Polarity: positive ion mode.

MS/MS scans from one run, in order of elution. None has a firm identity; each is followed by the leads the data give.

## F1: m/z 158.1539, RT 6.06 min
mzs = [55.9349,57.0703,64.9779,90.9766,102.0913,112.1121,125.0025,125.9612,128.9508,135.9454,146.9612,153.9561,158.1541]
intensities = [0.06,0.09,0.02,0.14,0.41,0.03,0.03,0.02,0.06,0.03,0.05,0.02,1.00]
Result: Likely formula C9H19NO ([M+H]+, ion C9H20NO+). Confidence 0.88.
Peak assignments: 57.0703: C4H9+; 102.0913: C5H12NO+ (loss of C4H8); 112.1121: C7H14N+ (loss of C2H6O); 158.1541: C9H20NO+ (precursor)
Ranked candidates for C9H19NO [M+H]+: 6% 3-methyl-N-(2-methylpropyl)butanamide, CC(C)CNC(=O)CC(C)C; 6% N-(2-methylpropyl)pentanamide, CCCCC(=O)NCC(C)C; 5% N,N-dibutylformamide, CCCCN(C=O)CCCC; 83% not listed

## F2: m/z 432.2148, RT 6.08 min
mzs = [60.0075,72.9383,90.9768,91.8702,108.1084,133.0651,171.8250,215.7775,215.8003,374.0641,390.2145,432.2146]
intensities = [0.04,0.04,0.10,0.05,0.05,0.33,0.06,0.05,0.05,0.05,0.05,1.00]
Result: Best ion formula, uncertain: C25H31NNaO4+. Another ion of the same compound would help confirm this.

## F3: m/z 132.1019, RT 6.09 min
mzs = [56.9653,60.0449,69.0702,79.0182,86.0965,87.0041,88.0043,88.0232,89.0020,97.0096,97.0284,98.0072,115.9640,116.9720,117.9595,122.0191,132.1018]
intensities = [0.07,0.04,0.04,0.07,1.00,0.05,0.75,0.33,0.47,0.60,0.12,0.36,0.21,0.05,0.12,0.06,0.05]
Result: Tentatively Leucine, CC(C)CC(N)C(=O)O or a related isomer (C6H13NO2, [M+H]+). Much of the strong signal is not assigned to this ion.

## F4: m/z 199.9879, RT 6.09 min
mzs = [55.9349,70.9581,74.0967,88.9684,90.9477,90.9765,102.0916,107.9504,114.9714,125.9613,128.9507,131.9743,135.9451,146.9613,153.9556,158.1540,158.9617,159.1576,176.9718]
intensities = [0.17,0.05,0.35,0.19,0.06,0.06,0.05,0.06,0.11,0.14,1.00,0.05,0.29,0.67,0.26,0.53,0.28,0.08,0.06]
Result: Reads as inorganic or metal-containing ion. Confidence 0.80.

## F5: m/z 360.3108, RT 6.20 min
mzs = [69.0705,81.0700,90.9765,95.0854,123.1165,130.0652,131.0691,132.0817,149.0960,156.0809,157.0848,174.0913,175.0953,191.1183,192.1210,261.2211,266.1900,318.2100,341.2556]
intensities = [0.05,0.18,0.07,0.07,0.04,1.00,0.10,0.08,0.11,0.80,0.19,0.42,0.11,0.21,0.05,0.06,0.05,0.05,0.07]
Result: Best ion formula, uncertain: C20H42NO4+. Another ion of the same compound would help confirm this.

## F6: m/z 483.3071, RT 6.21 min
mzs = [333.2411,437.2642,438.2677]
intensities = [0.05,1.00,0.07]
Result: Likely formula C28H44O5 ([M+Na]+, ion C28H44NaO5+). Likely class: Prenol lipids. Another ion of the same compound would help confirm this. Confidence 0.72.
Peak assignments: 437.2642: C26H38NaO4+ (loss of C2H6O)

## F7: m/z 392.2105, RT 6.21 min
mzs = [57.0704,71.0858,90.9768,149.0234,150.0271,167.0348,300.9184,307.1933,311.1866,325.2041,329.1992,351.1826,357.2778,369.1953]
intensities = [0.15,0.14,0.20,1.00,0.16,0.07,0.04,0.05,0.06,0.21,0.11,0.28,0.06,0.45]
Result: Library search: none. No confident formula. Fragments with one fitting formula: 71.0858 C5H11+, 57.0704 C4H9+.

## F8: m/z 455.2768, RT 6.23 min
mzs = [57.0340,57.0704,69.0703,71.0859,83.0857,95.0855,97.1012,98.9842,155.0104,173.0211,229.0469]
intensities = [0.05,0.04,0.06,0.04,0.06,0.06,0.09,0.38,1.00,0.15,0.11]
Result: A weak lead: LPG O-15:1, C21H43O8P, [M+H]+. Confidence 0.51.
Peak assignments: 57.0340: C3H5O+; 57.0704: C4H9+; 69.0703: C5H9+; 71.0859: C5H11+; 83.0857: C6H11+; 95.0855: C7H11+; 97.1012: C7H13+; 98.9842: H4O4P+; 155.0104: C3H8O5P+; 173.0211: C3H10O6P+; 229.0469: C6H14O7P+

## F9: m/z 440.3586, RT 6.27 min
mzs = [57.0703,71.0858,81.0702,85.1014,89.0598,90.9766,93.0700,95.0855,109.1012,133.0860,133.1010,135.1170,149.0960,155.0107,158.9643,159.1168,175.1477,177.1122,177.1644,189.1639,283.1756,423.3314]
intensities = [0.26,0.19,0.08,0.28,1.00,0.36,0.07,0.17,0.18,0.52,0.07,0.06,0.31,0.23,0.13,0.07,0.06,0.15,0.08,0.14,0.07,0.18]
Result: Likely formula C22H46O7 ([M+NH4]+, ion C22H50NO7+). Likely class: Organooxygen compounds. A better scan would help confirm this. Confidence 0.90.
Peak assignments: 57.0703: C4H9+; 71.0858: C5H11+; 81.0702: C6H9+; 85.1014: C6H13+; 89.0598: C4H9O2+; 93.0700: C7H9+; 95.0855: C7H11+; 109.1012: C8H13+; 133.0860: C6H13O3+; 133.1010: C10H13+; 135.1170: C10H15+; 149.0960: C10H13O+; 159.1168: C12H15+; 175.1477: C13H19+; 177.1122: C8H17O4+; 177.1644: C13H21+; 189.1639: C14H21+; 283.1756: C12H27O7+; 423.3314: C22H47O7+ (loss of NH3)
Ranked candidates for C22H46O7 [M+NH4]+: 37% CCCCCCCCCCOCCOCCOCCOCCOCCOCCO; 5% CC(C)CCCCCCCOCCOCCOCCOCCOCCOCCO; 58% not listed

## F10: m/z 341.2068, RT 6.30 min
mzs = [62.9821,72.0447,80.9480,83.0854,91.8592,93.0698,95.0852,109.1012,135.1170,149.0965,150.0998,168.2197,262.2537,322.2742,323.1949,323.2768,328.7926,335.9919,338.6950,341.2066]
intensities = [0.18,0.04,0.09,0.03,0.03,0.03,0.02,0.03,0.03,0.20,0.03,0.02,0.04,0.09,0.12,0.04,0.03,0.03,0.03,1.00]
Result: Best ion formula, uncertain: C17H29N2O5+. A better scan would help confirm this.

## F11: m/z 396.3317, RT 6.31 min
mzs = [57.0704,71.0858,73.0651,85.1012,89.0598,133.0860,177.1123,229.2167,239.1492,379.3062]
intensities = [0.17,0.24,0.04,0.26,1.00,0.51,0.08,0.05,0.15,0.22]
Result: Tentatively 2-[2-[2-[2-(2-decoxyethoxy)ethoxy]ethoxy]ethoxy]ethanol, CCCCCCCCCCOCCOCCOCCOCCOCCO or a related isomer (C20H42O6, [M+NH4]+). Likely class: Organooxygen compounds. Confidence 0.53.
Peak assignments: 57.0704: C4H9+; 71.0858: C5H11+; 73.0651: C4H9O+; 85.1012: C6H13+; 89.0598: C4H9O2+; 133.0860: C6H13O3+; 177.1123: C8H17O4+; 239.1492: C10H23O6+; 379.3062: C20H43O6+ (loss of NH3)
Ranked candidates for C20H42O6 [M+NH4]+: 53% 2-[2-[2-[2-(2-decoxyethoxy)ethoxy]ethoxy]ethoxy]ethanol, CCCCCCCCCCOCCOCCOCCOCCOCCO; 6% CCCCC(C)CCCCOCCOCCOCCOCCOCCO; 5% CCCCCCC(C)CCOCCOCCOCCOCCOCCO; 4% CC(C)CCCCCCCOCCOCCOCCOCCOCCO; 4% CCCCCC(C)CCCOCCOCCOCCOCCOCCO; 28% not listed

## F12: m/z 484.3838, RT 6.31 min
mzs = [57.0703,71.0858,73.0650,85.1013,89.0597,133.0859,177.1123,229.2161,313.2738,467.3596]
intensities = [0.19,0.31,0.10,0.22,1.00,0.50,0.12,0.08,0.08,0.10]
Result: Tentatively CCCCCCCCCCOCCOCCOCCOCCOCCOCCOCCO or a related isomer (C24H50O8, [M+NH4]+). Likely class: Organooxygen compounds. Confidence 0.67.
Peak assignments: 57.0703: C4H9+; 71.0858: C5H11+; 73.0650: C4H9O+; 85.1013: C6H13+; 89.0597: C4H9O2+; 133.0859: C6H13O3+; 177.1123: C8H17O4+; 229.2161: C14H29O2+; 467.3596: C24H51O8+ (loss of NH3)
Ranked candidates for C24H50O8 [M+NH4]+: 67% CCCCCCCCCCOCCOCCOCCOCCOCCOCCOCCO; 33% not listed

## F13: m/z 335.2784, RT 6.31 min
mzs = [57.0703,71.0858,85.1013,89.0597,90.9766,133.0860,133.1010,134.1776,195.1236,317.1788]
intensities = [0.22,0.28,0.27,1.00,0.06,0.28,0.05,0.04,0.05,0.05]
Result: Tentatively 2-[2-[2-(2-decoxyethoxy)ethoxy]ethoxy]ethanol, CCCCCCCCCCOCCOCCOCCOCCO or a related isomer (C18H38O5, [M+H]+). Likely class: Organooxygen compounds. Confidence 0.69.
Peak assignments: 57.0703: C4H9+; 71.0858: C5H11+; 85.1013: C6H13+; 133.1010: C10H13+; 195.1236: C8H19O5+
Ranked candidates for C18H38O5 [M+H]+: 69% 2-[2-[2-(2-decoxyethoxy)ethoxy]ethoxy]ethanol, CCCCCCCCCCOCCOCCOCCOCCO; 31% not listed

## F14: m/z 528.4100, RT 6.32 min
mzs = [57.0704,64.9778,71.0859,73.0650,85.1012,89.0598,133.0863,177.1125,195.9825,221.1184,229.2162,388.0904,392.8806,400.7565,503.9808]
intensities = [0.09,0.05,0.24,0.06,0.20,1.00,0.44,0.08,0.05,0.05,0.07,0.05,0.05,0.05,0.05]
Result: Tentatively CCCCCCCCCCOCCOCCOCCOCCOCCOCCOCCOCCO or a related isomer (C26H54O9, [M+NH4]+). Likely class: Organooxygen compounds. Confidence 0.70.
Peak assignments: 57.0704: C4H9+; 71.0859: C5H11+; 73.0650: C4H9O+; 85.1012: C6H13+; 89.0598: C4H9O2+; 133.0863: C6H13O3+; 177.1125: C8H17O4+; 221.1184: C13H17O3+; 229.2162: C14H29O2+
Ranked candidates for C26H54O9 [M+NH4]+: 70% CCCCCCCCCCOCCOCCOCCOCCOCCOCCOCCOCCO; 30% not listed

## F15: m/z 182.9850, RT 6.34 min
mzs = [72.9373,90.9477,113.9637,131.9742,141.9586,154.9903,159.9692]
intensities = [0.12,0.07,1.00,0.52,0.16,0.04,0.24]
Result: Reads as inorganic or metal-containing ion. Confidence 0.80.

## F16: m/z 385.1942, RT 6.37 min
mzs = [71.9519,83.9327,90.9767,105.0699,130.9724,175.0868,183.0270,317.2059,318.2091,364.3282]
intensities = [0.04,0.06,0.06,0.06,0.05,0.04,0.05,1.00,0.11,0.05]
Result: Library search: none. Ranked ion formulas (unconfirmed): C22H29N2O2S+ 0.45. Fragments with one fitting formula: 105.0699 C8H9+.

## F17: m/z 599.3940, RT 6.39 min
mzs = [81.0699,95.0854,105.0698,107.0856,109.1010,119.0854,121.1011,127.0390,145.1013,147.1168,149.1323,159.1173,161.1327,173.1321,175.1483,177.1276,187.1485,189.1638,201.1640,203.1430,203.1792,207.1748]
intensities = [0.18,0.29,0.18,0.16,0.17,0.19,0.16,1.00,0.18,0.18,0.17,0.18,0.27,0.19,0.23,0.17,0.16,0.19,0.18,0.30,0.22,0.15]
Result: Likely formula C36H54O7 ([M+H]+, ion C36H55O7+). Confidence 0.73.
Peak assignments: 81.0699: C6H9+; 95.0854: C7H11+; 105.0698: C8H9+; 107.0856: C8H11+; 109.1010: C8H13+; 119.0854: C9H11+; 121.1011: C9H13+; 127.0390: C6H7O3+; 145.1013: C11H13+; 147.1168: C11H15+; 149.1323: C11H17+; 159.1173: C12H15+; 161.1327: C12H17+; 173.1321: C13H17+; 175.1483: C13H19+; 177.1276: C12H17O+; 187.1485: C14H19+; 189.1638: C14H21+; 201.1640: C15H21+; 203.1430: C14H19O+; 203.1792: C15H23+; 207.1748: C14H23O+

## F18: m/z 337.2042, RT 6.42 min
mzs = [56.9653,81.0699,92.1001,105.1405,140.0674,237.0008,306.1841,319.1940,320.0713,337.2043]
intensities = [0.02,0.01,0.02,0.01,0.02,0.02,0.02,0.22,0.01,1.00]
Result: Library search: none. Ranked ion formulas (unconfirmed): C19H30ClN2O+ 0.45. Neutral losses: H2O to 319.1940. Fragments with one fitting formula: 81.0699 C6H9+.

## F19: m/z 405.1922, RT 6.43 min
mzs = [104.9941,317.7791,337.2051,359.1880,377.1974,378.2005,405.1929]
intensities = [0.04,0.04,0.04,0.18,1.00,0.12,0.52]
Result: Best ion formula, uncertain: C23H25N4O3+. A better scan would help confirm this. Confidence 0.70.
Peak assignments: 359.1880: C22H23N4O+ (loss of CH2O2); 377.1974: C22H25N4O2+ (loss of CO); 405.1929: C23H25N4O3+ (precursor)

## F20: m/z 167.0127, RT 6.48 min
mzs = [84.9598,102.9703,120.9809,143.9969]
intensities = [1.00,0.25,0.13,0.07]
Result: Reads as inorganic or metal-containing ion. Confidence 0.80.

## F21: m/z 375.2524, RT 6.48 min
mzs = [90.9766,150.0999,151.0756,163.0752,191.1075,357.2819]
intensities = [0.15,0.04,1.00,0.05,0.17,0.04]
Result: Likely formula C23H34O4 ([M+H]+, ion C23H35O4+). Confidence 0.86.
Peak assignments: 151.0756: C9H11O2+; 163.0752: C10H11O2+; 191.1075: C12H15O2+
Ranked candidates for C23H34O4 [M+H]+: 42% CC(=CCCC1(C)CCc2cc(O)c(C)c(C)c2O1)CCCC(C)C(=O)O; 58% not listed

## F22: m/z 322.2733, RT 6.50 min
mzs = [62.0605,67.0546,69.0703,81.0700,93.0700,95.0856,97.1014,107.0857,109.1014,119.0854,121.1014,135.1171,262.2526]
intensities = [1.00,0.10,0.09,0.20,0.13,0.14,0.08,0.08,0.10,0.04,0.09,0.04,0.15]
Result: A weak lead: NAE 18:3, C20H35NO2, [M+H]+. Confidence 0.95.
Peak assignments: 62.0605: C2H8NO+; 67.0546: C5H7+; 69.0703: C5H9+; 81.0700: C6H9+; 93.0700: C7H9+; 95.0856: C7H11+; 97.1014: C7H13+; 107.0857: C8H11+; 109.1014: C8H13+; 119.0854: C9H11+; 121.1014: C9H13+; 135.1171: C10H15+; 262.2526: C18H32N+ (loss of C2H4O2)
